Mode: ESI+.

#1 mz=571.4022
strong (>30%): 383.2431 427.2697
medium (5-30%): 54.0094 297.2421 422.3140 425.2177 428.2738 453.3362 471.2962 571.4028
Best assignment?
Best ion formula, uncertain: C35H55O6+. This scan alone may not settle the call.

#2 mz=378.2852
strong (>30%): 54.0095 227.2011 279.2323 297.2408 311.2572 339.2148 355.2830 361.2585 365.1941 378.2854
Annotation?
Mass differences fit NH3 to 361.2585. Ranked ion formulas (unconfirmed): C19H40NO6+ (52% of fragment height). Under C19H40NO6+: main product ions: 361.2585 C19H37O6+, 279.2323 C18H31O2+, 227.2011 C14H27O2+.

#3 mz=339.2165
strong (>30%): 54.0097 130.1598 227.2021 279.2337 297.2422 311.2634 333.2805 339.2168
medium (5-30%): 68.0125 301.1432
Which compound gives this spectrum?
Low-mass fragments fit 130.1598 C8H20N+, 68.0125 C3H2NO+.

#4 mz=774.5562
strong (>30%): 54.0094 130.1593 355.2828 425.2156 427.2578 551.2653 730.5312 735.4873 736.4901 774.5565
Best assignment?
Low-mass fragments fit 130.1593 C8H20N+.

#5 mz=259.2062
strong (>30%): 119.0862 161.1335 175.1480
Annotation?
Likely formula C18H26O ([M+H]+, ion C18H27O+). Confidence 0.84.
Assigned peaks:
175.1480 C13H19+
161.1335 C12H17+
119.0862 C9H11+

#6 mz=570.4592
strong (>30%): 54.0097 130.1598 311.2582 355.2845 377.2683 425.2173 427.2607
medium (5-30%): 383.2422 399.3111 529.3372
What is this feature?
Low-mass fragments fit 130.1598 C8H20N+.

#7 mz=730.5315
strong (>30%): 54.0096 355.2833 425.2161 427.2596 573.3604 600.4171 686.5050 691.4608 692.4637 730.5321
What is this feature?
No annotation.

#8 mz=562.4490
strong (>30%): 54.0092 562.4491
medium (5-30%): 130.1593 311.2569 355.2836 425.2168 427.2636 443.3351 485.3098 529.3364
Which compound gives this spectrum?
Low-mass fragments fit 130.1593 C8H20N+.

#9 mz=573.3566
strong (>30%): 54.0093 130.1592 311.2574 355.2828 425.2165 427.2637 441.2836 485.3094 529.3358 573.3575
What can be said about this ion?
Low-mass fragments fit 130.1592 C8H20N+.

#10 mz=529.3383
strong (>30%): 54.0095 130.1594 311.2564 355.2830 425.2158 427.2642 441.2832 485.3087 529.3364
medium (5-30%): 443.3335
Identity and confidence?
Low-mass fragments fit 130.1594 C8H20N+.

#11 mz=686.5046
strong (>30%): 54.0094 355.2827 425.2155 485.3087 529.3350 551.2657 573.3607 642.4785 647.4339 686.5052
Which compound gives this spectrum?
Composition C34H72NO12+; not identified further. This scan alone may not settle the call.

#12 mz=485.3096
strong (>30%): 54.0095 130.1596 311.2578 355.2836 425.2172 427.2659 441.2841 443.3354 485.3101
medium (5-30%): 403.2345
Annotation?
Low-mass fragments fit 130.1596 C8H20N+.

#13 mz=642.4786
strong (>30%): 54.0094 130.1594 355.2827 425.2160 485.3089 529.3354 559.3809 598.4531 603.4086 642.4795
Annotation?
Low-mass fragments fit 130.1594 C8H20N+.

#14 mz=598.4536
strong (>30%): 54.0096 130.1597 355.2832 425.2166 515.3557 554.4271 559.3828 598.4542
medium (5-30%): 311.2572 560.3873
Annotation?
Composition C30H64NO10+; not identified further. This scan alone may not settle the call.

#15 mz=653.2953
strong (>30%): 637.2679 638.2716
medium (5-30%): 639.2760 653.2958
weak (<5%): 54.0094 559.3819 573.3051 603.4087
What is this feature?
Ranked ion formulas (unconfirmed): C36H45O11+ (53% of fragment height).

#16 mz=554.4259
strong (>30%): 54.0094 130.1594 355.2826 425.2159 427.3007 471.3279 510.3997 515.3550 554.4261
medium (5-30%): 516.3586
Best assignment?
Low-mass fragments fit 130.1594 C8H20N+.

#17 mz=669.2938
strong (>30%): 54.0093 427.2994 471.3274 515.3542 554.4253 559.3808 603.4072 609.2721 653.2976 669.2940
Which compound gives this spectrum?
Mass differences fit C2H4O2 to 609.2721.

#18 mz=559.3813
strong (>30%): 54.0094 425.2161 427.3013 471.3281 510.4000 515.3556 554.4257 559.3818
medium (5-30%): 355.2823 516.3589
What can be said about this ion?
No annotation.

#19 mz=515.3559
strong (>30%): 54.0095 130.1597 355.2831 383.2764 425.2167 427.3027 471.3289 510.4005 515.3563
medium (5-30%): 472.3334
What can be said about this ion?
Low-mass fragments fit 130.1597 C8H20N+.

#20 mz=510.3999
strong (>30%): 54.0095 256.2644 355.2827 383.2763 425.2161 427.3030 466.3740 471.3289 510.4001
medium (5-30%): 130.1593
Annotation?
Low-mass fragments fit 130.1593 C8H20N+.

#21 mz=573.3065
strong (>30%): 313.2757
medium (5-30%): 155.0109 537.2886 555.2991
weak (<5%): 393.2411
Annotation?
Probably LPI 16:0, C25H49O12P, as [M+H]+. Confidence 0.83.
Assigned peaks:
313.2757 C19H37O3+
155.0109 C3H8O5P+

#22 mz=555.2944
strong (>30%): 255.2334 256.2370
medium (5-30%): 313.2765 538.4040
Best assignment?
Composition C25H48O11P+; not identified further. This ion alone may not settle the call.

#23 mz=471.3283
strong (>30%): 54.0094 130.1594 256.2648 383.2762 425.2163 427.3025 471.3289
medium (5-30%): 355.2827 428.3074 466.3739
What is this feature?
Low-mass fragments fit 130.1594 C8H20N+.

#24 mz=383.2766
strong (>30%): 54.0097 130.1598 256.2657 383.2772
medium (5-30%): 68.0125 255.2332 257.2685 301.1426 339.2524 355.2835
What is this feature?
Low-mass fragments fit 130.1598 C8H20N+, 68.0125 C3H2NO+.

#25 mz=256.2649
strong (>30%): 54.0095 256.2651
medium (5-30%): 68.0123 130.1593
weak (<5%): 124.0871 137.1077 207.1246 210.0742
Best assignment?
Composition C16H34NO+; not identified further. This scan alone may not settle the call.

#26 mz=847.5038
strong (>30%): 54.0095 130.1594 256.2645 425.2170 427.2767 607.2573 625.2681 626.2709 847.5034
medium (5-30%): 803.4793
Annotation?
Low-mass fragments fit 130.1594 C8H20N+.

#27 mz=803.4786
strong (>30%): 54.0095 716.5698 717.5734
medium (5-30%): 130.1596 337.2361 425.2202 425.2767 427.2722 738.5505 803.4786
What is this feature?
Low-mass fragments fit 130.1596 C8H20N+.

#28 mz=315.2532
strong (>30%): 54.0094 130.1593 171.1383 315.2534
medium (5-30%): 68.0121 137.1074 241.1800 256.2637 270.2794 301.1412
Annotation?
Best ion formula, uncertain: C18H35O4+.

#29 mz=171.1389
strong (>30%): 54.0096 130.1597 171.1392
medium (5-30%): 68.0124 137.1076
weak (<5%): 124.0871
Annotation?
Best ion formula, uncertain: C10H19O2+. Confidence 0.51.
Structure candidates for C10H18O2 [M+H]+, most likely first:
limonene-1,2-diol, C=C(C)C1CCC(C)(O)C(O)C1, p=0.14
other, p=0.86

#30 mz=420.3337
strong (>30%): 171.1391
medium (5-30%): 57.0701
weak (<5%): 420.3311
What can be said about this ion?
[M+NH4]+ of C22H42O6, probably Triethylene glycol bis(2-ethylhexanoate), CCCCC(CC)C(=O)OCCOCCOCCOC(=O)C(CC)CCCC. Confidence 0.86.
Assigned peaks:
420.3311 precursor
171.1391 C10H19O2+ (piece *CCOC(=O)C(CC)CCCC)
57.0701 C4H9+ (piece *CCCC)
Structure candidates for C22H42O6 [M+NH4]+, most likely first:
Triethylene glycol bis(2-ethylhexanoate), CCCCC(CC)C(=O)OCCOCCOCCOC(=O)C(CC)CCCC, p=0.86
other, p=0.14
